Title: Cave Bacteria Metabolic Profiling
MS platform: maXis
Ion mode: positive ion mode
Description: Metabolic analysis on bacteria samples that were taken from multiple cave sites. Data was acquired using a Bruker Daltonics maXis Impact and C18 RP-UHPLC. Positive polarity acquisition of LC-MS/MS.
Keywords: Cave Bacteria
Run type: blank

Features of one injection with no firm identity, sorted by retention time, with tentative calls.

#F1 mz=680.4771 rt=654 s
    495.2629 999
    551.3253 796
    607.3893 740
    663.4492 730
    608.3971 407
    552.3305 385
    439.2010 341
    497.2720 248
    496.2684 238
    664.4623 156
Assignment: Tentative composition C42H67NO4P+.
Peak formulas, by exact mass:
- 439.2010 = C26H32O4P+
- 495.2629 = C30H40O4P+
- 551.3253 = C34H48O4P+
- 607.3893 = C38H56O4P+
- 663.4492 = C42H64O4P+

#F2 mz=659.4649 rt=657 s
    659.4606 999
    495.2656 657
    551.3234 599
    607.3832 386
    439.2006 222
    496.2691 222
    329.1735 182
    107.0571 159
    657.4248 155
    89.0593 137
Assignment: Small ions: 89.0593 C4H9O2+.

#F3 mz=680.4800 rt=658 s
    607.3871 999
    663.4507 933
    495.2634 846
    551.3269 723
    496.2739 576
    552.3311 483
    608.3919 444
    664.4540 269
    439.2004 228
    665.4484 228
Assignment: Tentative composition C42H67NO4P+.
Peak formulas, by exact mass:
- 439.2004 = C26H32O4P+
- 495.2634 = C30H40O4P+
- 551.3269 = C34H48O4P+
- 607.3871 = C38H56O4P+
- 663.4507 = C42H64O4P+

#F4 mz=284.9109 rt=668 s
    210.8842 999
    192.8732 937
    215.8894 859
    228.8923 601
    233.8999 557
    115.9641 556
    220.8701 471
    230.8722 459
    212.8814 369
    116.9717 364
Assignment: Likely inorganic or metal-containing ion. This scan alone may not settle the call.

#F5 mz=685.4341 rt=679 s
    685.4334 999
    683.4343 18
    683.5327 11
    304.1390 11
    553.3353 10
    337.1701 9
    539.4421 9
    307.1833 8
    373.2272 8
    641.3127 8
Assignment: Composition C42H63NaO4P+; not identified further. Another ion of the same compound would help confirm this.

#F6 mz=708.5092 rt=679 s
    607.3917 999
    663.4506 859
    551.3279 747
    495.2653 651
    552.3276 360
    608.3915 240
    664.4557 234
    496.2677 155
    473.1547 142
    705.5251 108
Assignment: Precursor loses C2H7N to 663.4506. Ranked ion formulas (unconfirmed): C37H76NO7P2+ (89% of fragment height).

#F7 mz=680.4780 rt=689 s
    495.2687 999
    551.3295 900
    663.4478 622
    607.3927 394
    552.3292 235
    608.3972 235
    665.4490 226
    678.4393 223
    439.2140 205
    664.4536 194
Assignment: Tentative composition C42H67NO4P+.
Peak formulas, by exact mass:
- 495.2687 = C30H40O4P+
- 551.3295 = C34H48O4P+
- 552.3292 = C33H47NO4P+
- 607.3927 = C38H56O4P+
- 663.4478 = C42H64O4P+

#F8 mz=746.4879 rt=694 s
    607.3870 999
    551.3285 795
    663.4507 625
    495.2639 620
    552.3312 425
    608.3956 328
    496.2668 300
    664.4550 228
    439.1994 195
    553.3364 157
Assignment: No annotation.
